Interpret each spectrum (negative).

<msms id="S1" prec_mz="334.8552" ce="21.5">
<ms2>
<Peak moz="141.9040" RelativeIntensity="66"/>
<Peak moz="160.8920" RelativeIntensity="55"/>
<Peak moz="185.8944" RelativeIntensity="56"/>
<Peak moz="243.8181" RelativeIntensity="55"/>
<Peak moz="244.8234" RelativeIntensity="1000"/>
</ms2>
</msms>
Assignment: Likely inorganic or metal-containing ion. tR 11.6 min.

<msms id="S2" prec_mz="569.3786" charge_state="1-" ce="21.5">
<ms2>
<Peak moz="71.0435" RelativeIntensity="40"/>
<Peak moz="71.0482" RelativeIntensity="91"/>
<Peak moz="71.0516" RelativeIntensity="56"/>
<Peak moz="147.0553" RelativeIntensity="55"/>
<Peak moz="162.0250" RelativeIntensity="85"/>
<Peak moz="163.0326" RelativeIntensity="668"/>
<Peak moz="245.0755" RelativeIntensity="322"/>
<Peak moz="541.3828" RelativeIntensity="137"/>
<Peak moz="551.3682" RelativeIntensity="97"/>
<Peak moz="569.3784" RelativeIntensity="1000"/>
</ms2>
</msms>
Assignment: Losses from the precursor: H2O to 551.3682, CO to 541.3828. tR 11.6 min.

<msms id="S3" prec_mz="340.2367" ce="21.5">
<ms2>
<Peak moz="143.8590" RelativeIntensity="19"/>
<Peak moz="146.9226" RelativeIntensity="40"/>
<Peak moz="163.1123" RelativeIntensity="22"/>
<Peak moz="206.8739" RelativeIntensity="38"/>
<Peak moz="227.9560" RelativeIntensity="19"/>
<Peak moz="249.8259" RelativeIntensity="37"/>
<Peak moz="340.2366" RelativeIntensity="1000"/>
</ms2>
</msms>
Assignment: Ion formula C23H31O2-; adduct and structure open. The selected precursor is its M+1 isotope peak. tR 11.6 min.

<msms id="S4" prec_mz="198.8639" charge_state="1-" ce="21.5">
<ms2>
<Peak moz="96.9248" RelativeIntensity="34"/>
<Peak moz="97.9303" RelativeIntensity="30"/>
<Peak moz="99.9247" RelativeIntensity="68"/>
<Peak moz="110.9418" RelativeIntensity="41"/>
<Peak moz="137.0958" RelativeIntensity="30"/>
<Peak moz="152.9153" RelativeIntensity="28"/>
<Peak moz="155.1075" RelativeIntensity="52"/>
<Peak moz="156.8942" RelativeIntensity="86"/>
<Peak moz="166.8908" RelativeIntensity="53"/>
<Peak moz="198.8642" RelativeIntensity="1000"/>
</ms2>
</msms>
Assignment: Likely inorganic or metal-containing ion. The spectrum may be mixed. tR 11.6 min.

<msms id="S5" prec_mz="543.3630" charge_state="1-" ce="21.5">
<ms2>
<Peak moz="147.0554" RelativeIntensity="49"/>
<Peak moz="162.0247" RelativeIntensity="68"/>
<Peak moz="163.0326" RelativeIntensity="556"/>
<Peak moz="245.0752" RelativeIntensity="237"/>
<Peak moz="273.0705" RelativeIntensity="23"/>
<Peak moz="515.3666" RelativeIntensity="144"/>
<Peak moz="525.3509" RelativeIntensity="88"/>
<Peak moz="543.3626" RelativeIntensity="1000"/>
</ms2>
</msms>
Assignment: Losses from the precursor: H2O to 525.3509, CO to 515.3666. tR 11.7 min.

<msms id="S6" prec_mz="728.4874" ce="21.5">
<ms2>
<Peak moz="80.9451" RelativeIntensity="54"/>
<Peak moz="159.8821" RelativeIntensity="40"/>
<Peak moz="207.9342" RelativeIntensity="35"/>
<Peak moz="241.2170" RelativeIntensity="178" label="C15H29O2-"/>
<Peak moz="259.7738" RelativeIntensity="34"/>
<Peak moz="279.2333" RelativeIntensity="763" label="C18H31O2-"/>
<Peak moz="283.0328" RelativeIntensity="38"/>
<Peak moz="466.2543" RelativeIntensity="42"/>
<Peak moz="545.4619" RelativeIntensity="37"/>
<Peak moz="728.4870" RelativeIntensity="1000" label="C39H71NO9P- precursor"/>
</ms2>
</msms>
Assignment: Likely formula C39H72NO9P ([M-H]-, ion C39H71NO9P-). tR 11.9 min.

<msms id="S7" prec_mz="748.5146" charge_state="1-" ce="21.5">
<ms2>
<Peak moz="89.0227" RelativeIntensity="77"/>
<Peak moz="119.0337" RelativeIntensity="73"/>
<Peak moz="129.9974" RelativeIntensity="64"/>
<Peak moz="179.0551" RelativeIntensity="84"/>
<Peak moz="508.9921" RelativeIntensity="82"/>
<Peak moz="532.4763" RelativeIntensity="118"/>
<Peak moz="698.5333" RelativeIntensity="71"/>
<Peak moz="712.5378" RelativeIntensity="1000" label="C40H74NO9-"/>
<Peak moz="741.3491" RelativeIntensity="66"/>
<Peak moz="748.5126" RelativeIntensity="348" label="C40H75ClNO9- precursor"/>
</ms2>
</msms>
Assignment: Probably HexCer 34:2;O3, C40H75NO9, as [M+Cl]-. A better scan would help confirm this. tR 12.0 min.

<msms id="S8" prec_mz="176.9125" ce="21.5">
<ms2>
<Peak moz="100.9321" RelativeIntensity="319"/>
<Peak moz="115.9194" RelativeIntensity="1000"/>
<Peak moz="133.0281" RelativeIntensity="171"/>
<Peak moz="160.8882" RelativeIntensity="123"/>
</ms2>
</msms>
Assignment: Likely inorganic or metal-containing ion. tR 12.0 min.

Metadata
Source: Solanum lycopersicum
Acquired on: Thermo Q Exactive Plus Orbitrap
This injection: strain: Moneymaker; material: roots; method: C30 reversed phase, negative mode; extract: isopropanol/chloroform/methanol lipid extraction; treatment: control (no waterlogging); chromatography: Reversed phase; Thermo Accucore C30 (150 x 2.1mm,2.6um)
Title: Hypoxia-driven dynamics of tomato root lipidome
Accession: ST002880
